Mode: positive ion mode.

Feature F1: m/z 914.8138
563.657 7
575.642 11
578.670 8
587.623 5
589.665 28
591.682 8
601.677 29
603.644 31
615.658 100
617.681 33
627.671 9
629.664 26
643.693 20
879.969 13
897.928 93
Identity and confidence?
Best ion formula, uncertain: C58H108NO6+. Eluted at 28.0 min.

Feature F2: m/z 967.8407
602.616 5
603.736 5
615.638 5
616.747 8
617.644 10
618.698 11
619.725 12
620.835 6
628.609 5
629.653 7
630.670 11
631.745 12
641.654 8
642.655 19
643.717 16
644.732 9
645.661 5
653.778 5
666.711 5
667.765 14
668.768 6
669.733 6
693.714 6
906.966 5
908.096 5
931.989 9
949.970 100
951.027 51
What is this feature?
Best ion formula, uncertain: C61H111N2O6+. This ion alone may not settle the call. Much of the strong signal is not assigned to this ion. Eluted at 28.1 min.

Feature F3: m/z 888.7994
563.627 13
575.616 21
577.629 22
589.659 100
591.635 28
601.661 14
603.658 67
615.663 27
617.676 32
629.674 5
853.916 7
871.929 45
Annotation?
Best ion formula, uncertain: C56H106NO6+. This scan alone may not settle the call. Eluted at 28.1 min.

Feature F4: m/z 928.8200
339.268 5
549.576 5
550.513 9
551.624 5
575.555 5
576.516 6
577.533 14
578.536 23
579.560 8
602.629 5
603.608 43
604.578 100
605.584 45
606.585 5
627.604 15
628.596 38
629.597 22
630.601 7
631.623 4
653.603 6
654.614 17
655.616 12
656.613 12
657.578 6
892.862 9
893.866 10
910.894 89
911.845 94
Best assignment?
The ion is C59H108NO6+. The selected precursor is its M+2 isotope peak. Eluted at 28.1 min.

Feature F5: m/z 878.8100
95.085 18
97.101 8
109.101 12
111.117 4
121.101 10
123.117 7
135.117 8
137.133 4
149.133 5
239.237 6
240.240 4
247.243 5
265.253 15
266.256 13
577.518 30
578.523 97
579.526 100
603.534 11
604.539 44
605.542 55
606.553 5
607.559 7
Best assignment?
Best ion formula, uncertain: C55H106NO6+. The selected precursor is its M+2 isotope peak. Eluted at 28.2 min.

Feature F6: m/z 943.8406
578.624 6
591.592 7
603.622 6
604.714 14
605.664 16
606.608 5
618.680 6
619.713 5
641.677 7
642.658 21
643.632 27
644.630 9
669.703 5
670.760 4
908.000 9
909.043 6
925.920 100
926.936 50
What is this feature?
Best ion formula, uncertain: C59H111N2O6+. This ion alone may not settle the call. Much of the strong signal is not assigned to this ion. Eluted at 28.2 min.

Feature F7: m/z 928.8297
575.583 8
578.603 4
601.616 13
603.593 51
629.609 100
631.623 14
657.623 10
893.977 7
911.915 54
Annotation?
Best ion formula, uncertain: C59H110NO6+. Likely class: Glycerolipids. Eluted at 28.3 min.
Annotated peaks: 629.609 C39H81O5+

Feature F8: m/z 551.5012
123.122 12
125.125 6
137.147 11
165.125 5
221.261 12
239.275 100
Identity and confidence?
The ion is C35H67O4+. This scan alone may not settle the call. Eluted at 28.3 min.

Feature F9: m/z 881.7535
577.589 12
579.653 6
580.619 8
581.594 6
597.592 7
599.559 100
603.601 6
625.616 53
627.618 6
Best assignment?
C55H102NaO6+; most likely C55H102O6 as [M+Na]+. No structure assigned. Likely class: Glycerolipids. This scan alone may not settle the call. Eluted at 28.3 min.
Annotated peaks: 597.592 C40H78NaO+; 599.559 C37H75O5+; 625.616 C40H81O4+

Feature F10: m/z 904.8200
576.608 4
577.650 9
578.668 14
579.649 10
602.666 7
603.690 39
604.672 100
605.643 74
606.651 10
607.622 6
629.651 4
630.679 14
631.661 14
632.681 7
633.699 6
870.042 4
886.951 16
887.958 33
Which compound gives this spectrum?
Best ion formula, uncertain: C57H108NO6+. The selected precursor is its M+2 isotope peak. Eluted at 28.3 min.

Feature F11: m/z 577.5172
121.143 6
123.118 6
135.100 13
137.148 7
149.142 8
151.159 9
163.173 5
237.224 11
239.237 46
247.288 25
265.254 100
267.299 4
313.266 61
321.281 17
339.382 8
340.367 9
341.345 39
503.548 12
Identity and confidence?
Best ion formula, uncertain: C37H69O4+. Eluted at 28.4 min.

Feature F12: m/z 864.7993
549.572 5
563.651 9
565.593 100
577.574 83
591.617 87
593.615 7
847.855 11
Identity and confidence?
Best ion formula, uncertain: C54H106NO6+. Eluted at 28.4 min.

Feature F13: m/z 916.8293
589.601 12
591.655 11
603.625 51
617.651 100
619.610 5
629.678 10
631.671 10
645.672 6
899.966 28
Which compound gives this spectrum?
The ion is C58H110NO6+. This scan alone may not settle the call. Eluted at 28.4 min.

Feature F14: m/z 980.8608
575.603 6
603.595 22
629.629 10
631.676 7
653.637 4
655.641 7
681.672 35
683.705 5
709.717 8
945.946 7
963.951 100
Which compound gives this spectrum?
Best ion formula, uncertain: C63H114NO6+. This scan alone may not settle the call. Much of the strong signal is not assigned to this ion. Eluted at 28.5 min.

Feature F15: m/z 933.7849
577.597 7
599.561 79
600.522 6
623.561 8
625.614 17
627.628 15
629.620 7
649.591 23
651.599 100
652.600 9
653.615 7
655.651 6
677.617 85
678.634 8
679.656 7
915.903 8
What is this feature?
Best ion formula, uncertain: C59H106NaO6+. This scan alone may not settle the call. Eluted at 28.5 min.

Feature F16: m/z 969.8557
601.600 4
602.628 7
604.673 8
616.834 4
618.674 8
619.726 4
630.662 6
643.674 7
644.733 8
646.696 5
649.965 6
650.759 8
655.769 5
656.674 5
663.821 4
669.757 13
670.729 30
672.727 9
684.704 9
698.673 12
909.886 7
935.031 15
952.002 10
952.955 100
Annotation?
The ion is C61H113N2O6+. This ion alone may not settle the call. Eluted at 28.5 min.

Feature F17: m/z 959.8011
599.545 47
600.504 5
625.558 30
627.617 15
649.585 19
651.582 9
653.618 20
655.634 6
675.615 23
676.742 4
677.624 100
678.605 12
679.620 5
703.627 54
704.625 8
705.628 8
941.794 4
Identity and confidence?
Best ion formula, uncertain: C61H108NaO6+. This ion alone may not settle the call. Eluted at 28.6 min.

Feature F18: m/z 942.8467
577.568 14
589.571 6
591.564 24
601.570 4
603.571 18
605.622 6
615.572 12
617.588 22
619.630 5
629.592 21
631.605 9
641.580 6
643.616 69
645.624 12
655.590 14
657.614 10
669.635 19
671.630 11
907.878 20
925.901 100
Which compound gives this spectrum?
Best ion formula, uncertain: C60H112NO6+. Eluted at 28.6 min.

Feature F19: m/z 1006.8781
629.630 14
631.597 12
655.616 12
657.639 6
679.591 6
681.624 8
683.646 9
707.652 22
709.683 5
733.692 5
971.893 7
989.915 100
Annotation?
Best ion formula, uncertain: C65H116NO6+. Much of the strong signal is not assigned to this ion. Eluted at 28.7 min.

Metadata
Sample origin: Homo sapiens
Mass spectrometer: LTQ Orbitrap Velos
Sample metadata: method: lipidomics LC-MS/MS positive mode, LTQ Orbitrap Velos; time: 48 h; material: hepatocarcinoma cell line cells; treatment: mock infection (no virus); extract: chloroform/methanol lipid phase (MPLEx)
Study: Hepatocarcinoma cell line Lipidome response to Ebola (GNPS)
